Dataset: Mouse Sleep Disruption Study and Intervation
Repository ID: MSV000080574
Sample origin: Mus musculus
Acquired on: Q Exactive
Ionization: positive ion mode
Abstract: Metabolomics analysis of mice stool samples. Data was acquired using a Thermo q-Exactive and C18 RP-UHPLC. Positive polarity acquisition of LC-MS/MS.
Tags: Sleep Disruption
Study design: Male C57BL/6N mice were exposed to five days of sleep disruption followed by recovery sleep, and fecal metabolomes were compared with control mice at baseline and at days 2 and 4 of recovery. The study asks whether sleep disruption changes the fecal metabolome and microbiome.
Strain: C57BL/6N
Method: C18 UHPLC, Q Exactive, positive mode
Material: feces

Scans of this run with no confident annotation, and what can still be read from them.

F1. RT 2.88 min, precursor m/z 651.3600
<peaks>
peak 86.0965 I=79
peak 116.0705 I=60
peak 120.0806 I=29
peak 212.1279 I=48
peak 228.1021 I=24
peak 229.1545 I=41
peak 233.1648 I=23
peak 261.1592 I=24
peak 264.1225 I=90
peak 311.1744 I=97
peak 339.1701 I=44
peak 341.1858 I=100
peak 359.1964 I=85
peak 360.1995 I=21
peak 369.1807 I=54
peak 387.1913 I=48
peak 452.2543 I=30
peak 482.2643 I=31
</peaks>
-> Ion formula probably C32H51N4O10+.
Peak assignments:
387.1913 C21H27N2O5+
369.1807 C21H25N2O4+
359.1964 C20H27N2O4+
341.1858 C20H25N2O3+
339.1701 C20H23N2O3+
311.1744 C19H23N2O2+
264.1225 C14H18NO4+
261.1592 C15H21N2O2+
233.1648 C14H21N2O+
229.1545 C11H21N2O3+
228.1021 C14H14NO2+
212.1279 C11H18NO3+
120.0806 C8H10N+
116.0705 C5H10NO2+
86.0965 C5H12N+

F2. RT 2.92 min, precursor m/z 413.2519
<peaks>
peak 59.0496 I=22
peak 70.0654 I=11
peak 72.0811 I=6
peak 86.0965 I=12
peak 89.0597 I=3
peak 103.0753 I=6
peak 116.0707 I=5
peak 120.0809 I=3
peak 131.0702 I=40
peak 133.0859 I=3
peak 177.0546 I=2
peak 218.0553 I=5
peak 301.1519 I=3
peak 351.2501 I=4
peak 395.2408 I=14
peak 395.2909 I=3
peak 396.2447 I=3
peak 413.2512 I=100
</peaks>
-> Mass differences fit H2O to 395.2408. Low-mass fragments fit 120.0809 C8H10N+, 116.0707 C5H10NO2+, 89.0597 C4H9O2+, 86.0965 C5H12N+, 72.0811 C4H10N+, 70.0654 C4H8N+, 59.0496 C3H7O+. Often a marker: 86.0965 (leucine or isoleucine immonium), 70.0654 (proline immonium); isomers are possible. No formula scored well. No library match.

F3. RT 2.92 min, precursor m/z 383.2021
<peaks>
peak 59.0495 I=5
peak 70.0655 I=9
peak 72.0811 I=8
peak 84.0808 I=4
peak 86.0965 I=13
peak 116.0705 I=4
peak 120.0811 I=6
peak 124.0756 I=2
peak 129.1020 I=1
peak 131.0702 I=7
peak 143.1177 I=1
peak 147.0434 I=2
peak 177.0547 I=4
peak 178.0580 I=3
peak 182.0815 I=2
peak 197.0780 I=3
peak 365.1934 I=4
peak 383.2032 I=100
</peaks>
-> Mass differences fit H2O to 365.1934. Tentative formulas, best first: C15H31N2O9+ (score 0.52, explains 100%). The first would be C15H30N2O9 as [M+H]+. Assuming C15H31N2O9+: fragments: 365.1934 C15H29N2O8+, 197.0780 C5H13N2O6+, 182.0815 C9H12NO3+, 177.0547 C10H9O3+, 147.0434 C9H7O2+, 143.1177 C7H15N2O+, 131.0702 C6H11O3+, 124.0756 C7H10NO+, 120.0811 C8H10N+, 116.0705 C5H10NO2+, 86.0965 C5H12N+, 84.0808 C5H10N+, 72.0811 C4H10N+, 70.0655 C4H8N+, 59.0495 C3H7O+. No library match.

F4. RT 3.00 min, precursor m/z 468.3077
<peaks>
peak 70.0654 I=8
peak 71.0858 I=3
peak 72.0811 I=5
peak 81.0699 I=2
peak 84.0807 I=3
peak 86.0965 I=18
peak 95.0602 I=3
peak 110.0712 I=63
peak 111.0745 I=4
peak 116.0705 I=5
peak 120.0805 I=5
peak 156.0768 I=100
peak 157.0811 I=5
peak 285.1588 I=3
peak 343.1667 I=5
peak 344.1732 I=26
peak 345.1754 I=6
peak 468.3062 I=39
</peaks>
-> C24H42N3O6+; most likely C24H41N3O6 as [M+H]+. No structure assigned. Class: Carboxylic acids and derivatives. A better scan would help confirm this.
Peak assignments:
468.3062 C24H42N3O6+ precursor
156.0768 C6H10N3O2+
120.0805 C8H10N+
116.0705 C5H10NO2+
110.0712 C5H8N3+
86.0965 C5H12N+
72.0811 C4H10N+
70.0654 C4H8N+

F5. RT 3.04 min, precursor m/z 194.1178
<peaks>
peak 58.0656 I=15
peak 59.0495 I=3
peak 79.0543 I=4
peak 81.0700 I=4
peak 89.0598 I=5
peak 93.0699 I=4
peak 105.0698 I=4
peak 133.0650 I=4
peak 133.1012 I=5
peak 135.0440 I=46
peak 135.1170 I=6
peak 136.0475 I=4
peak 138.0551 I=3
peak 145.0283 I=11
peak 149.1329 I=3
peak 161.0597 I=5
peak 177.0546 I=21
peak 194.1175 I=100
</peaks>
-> Ion formula probably C11H16NO2+.
Peak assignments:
194.1175 C11H16NO2+ precursor
138.0551 C7H8NO2+ loss of C4H8
135.1170 C10H15+ loss of CHNO2
135.0440 C8H7O2+ loss of C3H9N
133.1012 C10H13+ loss of CH3NO2
133.0650 C9H9O+ loss of C2H7NO
105.0698 C8H9+ loss of C3H7NO2
93.0699 C7H9+
81.0700 C6H9+
79.0543 C6H7+
59.0495 C3H7O+
58.0656 C3H8N+
Candidates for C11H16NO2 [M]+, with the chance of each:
(4-carboxyphenyl)methyl-trimethylazanium, C[N+](C)(C)Cc1ccc(C(=O)O)cc1 (16%)
something else (84%)

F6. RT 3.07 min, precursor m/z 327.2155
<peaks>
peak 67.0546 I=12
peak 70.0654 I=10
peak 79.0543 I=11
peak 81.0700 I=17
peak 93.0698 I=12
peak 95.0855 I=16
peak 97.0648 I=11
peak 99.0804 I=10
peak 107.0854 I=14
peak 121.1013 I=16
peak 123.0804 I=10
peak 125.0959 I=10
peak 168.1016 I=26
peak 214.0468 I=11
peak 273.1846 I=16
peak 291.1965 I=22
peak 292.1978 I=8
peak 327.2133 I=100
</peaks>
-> Mass differences fit 2 H2O to 291.1965, 3 H2O to 273.1846. Low-mass fragments fit 121.1013 C9H13+, 107.0854 C8H11+, 95.0855 C7H11+, 93.0698 C7H9+, 81.0700 C6H9+, 79.0543 C6H7+, 70.0654 C4H8N+, 67.0546 C5H7+. Often a marker: 70.0654 (proline immonium); isomers are possible. No formula scored well. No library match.

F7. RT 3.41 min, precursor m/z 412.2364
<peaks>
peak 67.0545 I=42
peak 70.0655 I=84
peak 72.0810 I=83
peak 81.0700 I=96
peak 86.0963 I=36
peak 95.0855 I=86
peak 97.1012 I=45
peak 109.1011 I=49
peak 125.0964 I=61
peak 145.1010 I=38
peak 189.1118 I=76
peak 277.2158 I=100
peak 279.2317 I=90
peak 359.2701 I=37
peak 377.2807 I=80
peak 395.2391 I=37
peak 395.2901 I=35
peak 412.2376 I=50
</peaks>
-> Low-mass fragments fit 145.1010 C11H13+, 109.1011 C8H13+, 97.1012 C7H13+, 95.0855 C7H11+, 86.0963 C5H12N+, 81.0700 C6H9+, 72.0810 C4H10N+, 70.0655 C4H8N+, 67.0545 C5H7+. Often a marker: 86.0963 (leucine or isoleucine immonium), 70.0655 (proline immonium); isomers are possible. No formula scored well. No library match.

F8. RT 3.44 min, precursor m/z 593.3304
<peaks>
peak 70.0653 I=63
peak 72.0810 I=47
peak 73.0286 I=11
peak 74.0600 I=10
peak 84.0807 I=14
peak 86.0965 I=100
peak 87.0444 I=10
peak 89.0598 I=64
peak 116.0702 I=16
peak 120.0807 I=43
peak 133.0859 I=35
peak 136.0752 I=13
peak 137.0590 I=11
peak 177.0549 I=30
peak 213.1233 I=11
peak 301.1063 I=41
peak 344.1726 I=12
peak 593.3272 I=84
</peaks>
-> Low-mass fragments fit 120.0807 C8H10N+, 116.0702 C5H10NO2+, 89.0598 C4H9O2+, 87.0444 C4H7O2+, 86.0965 C5H12N+, 84.0807 C5H10N+, 74.0600 C3H8NO+, 73.0286 C3H5O2+, 72.0810 C4H10N+, 70.0653 C4H8N+. Often a marker: 120.0807 (phenylalanine immonium), 89.0598 (polyethylene glycol unit), 86.0965 (leucine or isoleucine immonium); isomers are possible. No formula scored well. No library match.
